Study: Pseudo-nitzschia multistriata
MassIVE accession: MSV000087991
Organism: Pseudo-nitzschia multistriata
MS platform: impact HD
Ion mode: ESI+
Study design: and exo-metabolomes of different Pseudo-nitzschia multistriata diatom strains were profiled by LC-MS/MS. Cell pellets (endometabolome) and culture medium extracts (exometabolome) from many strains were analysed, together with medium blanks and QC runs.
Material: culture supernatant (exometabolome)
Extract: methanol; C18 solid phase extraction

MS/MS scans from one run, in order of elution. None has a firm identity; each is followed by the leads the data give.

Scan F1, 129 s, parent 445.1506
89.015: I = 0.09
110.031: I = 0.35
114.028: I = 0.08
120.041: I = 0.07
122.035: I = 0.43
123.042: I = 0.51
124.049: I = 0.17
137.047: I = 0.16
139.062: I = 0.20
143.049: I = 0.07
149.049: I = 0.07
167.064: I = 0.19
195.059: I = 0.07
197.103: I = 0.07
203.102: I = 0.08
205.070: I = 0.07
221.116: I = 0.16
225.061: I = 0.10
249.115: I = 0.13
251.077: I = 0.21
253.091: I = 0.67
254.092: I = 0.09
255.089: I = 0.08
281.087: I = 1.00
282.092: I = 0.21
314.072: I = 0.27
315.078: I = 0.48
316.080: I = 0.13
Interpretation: By mass alone: 122.035 C5H4N3O+.

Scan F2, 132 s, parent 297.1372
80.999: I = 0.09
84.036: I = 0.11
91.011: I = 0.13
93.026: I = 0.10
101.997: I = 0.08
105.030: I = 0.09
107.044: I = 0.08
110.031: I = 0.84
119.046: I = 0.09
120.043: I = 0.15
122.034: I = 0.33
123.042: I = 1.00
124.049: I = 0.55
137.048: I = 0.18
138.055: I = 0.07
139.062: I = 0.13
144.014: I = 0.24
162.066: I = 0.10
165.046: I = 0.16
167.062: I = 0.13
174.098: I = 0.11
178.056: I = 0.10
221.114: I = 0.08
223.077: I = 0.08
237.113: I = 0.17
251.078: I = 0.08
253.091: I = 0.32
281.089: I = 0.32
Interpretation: By mass alone: 138.055 C7H8NO2+.

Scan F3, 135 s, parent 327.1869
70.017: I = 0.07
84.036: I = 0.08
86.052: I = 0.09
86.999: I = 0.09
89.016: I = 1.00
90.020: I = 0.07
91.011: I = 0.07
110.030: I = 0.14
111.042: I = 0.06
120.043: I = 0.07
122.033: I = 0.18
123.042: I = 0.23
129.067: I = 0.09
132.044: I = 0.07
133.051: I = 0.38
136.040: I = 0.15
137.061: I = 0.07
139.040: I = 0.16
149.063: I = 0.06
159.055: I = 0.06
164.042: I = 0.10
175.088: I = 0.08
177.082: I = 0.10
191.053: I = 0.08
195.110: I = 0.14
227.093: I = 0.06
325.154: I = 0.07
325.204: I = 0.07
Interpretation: No confident match or formula.

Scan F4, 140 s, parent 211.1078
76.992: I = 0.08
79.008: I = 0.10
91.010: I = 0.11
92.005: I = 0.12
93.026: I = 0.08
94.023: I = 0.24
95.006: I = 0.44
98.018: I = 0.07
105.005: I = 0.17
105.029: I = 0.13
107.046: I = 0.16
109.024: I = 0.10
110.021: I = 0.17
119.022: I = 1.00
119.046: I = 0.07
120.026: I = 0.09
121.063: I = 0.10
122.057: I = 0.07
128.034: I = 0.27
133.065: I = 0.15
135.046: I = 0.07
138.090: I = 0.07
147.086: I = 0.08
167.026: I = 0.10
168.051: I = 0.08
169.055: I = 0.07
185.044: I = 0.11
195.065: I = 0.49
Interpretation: By mass alone: 128.034 C5H6NO3+.

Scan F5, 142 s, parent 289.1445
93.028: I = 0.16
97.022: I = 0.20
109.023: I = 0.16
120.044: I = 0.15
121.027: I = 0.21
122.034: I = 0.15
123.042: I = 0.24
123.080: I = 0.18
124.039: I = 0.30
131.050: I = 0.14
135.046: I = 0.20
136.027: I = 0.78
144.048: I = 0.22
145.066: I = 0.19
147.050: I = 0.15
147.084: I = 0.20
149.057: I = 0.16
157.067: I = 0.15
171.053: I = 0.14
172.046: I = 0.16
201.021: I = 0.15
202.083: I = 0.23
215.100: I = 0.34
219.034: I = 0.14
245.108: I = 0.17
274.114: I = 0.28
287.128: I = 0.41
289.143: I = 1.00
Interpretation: No annotation.

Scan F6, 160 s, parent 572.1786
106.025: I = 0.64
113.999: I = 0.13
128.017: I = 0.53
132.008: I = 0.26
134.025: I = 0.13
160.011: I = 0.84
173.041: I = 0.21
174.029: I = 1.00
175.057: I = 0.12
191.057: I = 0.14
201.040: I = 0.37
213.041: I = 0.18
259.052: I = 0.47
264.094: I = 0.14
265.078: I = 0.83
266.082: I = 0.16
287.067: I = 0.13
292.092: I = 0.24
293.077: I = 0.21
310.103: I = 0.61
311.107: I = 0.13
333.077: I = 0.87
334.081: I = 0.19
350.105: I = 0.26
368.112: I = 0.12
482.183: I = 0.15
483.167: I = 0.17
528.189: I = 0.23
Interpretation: Neutral losses: CO2 to 528.189.

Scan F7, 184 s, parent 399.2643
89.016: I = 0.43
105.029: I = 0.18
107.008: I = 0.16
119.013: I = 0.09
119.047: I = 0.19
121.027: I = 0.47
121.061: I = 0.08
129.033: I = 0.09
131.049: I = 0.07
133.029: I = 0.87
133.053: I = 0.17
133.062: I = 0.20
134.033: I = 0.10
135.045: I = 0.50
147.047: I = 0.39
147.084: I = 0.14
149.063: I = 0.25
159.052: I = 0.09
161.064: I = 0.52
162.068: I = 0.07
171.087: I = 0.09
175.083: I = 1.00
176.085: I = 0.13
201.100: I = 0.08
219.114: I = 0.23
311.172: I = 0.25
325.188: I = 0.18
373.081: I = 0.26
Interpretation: By mass alone: 171.087 C6H11N4O2+, 129.033 C9H5O+.

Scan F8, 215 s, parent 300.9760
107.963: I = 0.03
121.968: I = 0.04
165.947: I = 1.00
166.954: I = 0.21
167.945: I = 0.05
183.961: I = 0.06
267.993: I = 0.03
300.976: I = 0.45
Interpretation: Likely inorganic or metal-containing ion. (p = 0.80)
